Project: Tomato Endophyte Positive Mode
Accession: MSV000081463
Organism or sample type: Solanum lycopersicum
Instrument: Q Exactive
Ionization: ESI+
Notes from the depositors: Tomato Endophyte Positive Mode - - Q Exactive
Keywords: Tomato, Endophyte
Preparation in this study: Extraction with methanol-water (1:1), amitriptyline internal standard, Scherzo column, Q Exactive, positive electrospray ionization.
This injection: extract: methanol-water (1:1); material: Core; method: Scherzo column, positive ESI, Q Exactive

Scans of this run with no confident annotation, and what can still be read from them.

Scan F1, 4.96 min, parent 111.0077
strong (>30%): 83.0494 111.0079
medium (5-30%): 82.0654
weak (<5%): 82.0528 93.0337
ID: Composition C5H3O3+; not identified further. May be an in-source fragment.

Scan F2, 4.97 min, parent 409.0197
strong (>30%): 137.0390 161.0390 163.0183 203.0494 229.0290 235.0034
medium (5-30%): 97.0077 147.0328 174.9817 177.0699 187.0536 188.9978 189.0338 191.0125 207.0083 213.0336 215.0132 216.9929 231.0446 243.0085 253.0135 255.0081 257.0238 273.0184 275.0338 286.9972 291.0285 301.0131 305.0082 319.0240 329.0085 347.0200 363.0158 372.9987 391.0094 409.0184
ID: Likely metal adduct ion.

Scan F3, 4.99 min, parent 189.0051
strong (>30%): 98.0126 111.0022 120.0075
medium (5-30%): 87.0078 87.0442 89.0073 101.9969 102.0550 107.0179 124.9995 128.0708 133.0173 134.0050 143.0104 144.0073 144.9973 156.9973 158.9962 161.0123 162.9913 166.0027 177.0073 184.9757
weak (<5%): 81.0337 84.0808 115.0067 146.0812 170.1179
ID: Tentative composition C7H9O2S2+. May be an in-source fragment. Much of the strong signal is not assigned to this ion.
